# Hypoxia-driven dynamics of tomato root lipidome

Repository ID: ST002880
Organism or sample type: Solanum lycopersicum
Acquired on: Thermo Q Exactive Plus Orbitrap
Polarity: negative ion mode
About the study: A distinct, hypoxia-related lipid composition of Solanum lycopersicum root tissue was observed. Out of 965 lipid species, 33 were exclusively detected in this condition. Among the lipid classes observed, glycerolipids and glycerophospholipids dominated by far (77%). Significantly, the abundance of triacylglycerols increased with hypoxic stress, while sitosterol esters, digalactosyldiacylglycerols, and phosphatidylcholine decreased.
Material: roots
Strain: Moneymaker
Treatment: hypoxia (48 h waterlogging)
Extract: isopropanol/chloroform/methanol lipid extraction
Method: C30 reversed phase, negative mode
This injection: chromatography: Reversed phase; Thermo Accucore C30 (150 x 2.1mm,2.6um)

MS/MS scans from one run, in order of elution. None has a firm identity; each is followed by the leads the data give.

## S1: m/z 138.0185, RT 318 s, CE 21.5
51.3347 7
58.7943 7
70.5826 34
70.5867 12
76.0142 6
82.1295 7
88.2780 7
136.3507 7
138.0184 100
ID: Likely inorganic or metal-containing ion. This scan alone may not settle the call.

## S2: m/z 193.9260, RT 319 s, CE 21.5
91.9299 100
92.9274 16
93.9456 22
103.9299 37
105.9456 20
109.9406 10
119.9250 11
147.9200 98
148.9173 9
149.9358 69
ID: Likely inorganic or metal-containing ion.

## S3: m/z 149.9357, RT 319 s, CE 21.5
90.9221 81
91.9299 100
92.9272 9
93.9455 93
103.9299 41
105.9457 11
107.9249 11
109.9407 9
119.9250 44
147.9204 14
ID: Likely inorganic or metal-containing ion.

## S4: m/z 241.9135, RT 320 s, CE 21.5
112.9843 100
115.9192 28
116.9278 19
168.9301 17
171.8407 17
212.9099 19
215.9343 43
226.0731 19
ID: Likely inorganic or metal-containing ion.

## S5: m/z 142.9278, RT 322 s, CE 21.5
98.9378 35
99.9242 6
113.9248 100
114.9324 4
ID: Likely inorganic or metal-containing ion.

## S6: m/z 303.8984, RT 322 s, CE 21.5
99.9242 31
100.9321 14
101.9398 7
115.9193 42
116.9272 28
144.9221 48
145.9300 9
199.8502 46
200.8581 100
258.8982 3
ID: Likely inorganic or metal-containing ion.

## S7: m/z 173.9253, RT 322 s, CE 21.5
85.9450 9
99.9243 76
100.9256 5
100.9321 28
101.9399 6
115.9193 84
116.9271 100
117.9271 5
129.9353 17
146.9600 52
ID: Likely inorganic or metal-containing ion.

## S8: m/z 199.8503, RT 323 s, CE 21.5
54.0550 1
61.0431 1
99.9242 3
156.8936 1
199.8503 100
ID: Likely inorganic or metal-containing ion.

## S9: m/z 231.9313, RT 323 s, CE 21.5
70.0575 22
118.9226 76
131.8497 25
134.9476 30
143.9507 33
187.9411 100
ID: Likely inorganic or metal-containing ion.

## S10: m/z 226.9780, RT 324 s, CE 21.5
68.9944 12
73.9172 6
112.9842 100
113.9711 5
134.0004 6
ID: Likely inorganic or metal-containing ion.

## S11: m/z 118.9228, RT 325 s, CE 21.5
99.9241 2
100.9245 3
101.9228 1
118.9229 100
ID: Likely inorganic or metal-containing ion.

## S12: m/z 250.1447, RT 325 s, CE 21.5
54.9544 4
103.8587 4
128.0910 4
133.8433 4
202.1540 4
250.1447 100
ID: Likely inorganic or metal-containing ion. This scan alone may not settle the call.

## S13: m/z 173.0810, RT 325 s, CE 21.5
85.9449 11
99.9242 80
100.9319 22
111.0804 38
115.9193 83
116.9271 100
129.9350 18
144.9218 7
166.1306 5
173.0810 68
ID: Likely inorganic or metal-containing ion.

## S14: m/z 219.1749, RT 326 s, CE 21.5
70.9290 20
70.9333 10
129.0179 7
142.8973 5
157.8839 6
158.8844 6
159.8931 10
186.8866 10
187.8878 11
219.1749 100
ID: Likely inorganic or metal-containing ion. This scan alone may not settle the call. The spectrum may be mixed.

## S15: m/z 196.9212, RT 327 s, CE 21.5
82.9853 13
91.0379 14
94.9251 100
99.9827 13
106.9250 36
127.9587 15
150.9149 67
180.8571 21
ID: Likely inorganic or metal-containing ion. This scan alone may not settle the call.
